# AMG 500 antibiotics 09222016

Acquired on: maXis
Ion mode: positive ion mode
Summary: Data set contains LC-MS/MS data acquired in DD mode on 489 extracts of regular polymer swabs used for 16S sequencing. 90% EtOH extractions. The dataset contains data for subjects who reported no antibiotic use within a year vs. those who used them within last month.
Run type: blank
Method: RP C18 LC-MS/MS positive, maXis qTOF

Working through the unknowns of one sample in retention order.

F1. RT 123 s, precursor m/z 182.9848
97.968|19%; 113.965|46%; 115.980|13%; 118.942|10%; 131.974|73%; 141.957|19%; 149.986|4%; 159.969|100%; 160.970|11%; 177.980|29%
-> Likely inorganic or metal-containing ion. Confidence 0.80.

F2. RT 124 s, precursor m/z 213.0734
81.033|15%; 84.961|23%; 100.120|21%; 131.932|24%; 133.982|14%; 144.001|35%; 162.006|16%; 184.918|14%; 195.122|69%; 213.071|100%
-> Unknown.

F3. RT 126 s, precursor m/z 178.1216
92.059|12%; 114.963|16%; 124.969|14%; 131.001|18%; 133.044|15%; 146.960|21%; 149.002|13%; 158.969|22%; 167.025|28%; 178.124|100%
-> Ion formula probably C11H16NO+. A better scan would help confirm this. Much of the strong signal is not assigned to this ion.

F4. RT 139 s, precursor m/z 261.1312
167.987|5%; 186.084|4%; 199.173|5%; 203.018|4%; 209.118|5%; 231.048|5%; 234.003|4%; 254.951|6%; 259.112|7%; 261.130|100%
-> Ion formula probably C10H22NaO6+. This ion alone may not settle the call.

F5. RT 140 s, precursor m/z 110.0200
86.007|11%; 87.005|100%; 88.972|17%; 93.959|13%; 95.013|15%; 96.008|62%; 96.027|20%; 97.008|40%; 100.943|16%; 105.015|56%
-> Reads as magnesium adduct ion (MgC2H4N3O+). A better scan would help confirm this. Confidence 0.89.

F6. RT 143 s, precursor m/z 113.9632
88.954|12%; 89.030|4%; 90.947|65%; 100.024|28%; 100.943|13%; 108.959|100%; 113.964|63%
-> Likely inorganic or metal-containing ion. Confidence 0.80.

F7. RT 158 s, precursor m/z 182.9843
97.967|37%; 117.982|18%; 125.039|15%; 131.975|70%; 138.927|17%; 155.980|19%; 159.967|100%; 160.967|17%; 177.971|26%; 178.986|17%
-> Likely inorganic or metal-containing ion. A better scan would help confirm this. Confidence 0.78.

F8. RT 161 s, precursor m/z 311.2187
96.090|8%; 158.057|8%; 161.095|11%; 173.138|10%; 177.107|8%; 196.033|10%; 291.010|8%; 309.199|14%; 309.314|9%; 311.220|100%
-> Ion formula probably C16H32NaO4+. This ion alone may not settle the call.

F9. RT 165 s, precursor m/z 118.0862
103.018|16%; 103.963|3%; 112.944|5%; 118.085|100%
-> Ion formula C5H12NO2+; adduct and structure open.

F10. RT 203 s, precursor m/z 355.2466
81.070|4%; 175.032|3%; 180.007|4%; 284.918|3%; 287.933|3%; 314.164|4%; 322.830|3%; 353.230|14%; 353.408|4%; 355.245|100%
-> Ion formula probably C18H36NaO5+. This ion alone may not settle the call.

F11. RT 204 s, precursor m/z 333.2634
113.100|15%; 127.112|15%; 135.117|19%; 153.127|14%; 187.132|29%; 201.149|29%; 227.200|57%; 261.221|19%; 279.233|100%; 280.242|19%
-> Ion C18H37O5+, likely [M+H]+ of C18H36O5; structure open. Confidence 0.80.
Chance of each structure for C18H36O5 [M+H]+: Isophloionolic acid, O=C(O)CCCCCCCC(O)C(O)CCCCCCCCO 15%; 9,10,12-trihydroxyoctadecanoic acid, CCCCCCC(O)CC(O)C(O)CCCCCCCC(=O)O 4%; 9,10,13-trihydroxystearic acid, CCCCCC(O)CCC(O)C(O)CCCCCCCC(=O)O 3%; not listed 78%
Fragment ions: 279.233 C18H31O2+; 261.221 C18H29O+; 227.200 C14H27O2+; 201.149 C11H21O3+; 187.132 C10H19O3+; 153.127 C10H17O+; 135.117 C10H15+; 127.112 C8H15O+

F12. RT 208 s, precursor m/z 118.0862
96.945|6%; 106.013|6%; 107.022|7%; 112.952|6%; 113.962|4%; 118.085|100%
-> Ion formula C5H12NO2+; adduct and structure open.

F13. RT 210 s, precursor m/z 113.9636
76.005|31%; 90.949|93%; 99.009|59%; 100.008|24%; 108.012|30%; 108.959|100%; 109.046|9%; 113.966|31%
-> Likely inorganic or metal-containing ion. Confidence 0.80.

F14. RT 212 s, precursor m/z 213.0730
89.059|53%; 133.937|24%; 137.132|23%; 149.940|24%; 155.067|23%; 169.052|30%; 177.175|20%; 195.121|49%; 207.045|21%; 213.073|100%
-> Unassigned.

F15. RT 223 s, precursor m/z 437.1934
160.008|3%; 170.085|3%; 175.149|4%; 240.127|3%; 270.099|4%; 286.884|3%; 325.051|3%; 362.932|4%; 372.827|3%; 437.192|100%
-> Ion formula probably C24H30NaO6+. This ion alone may not settle the call.
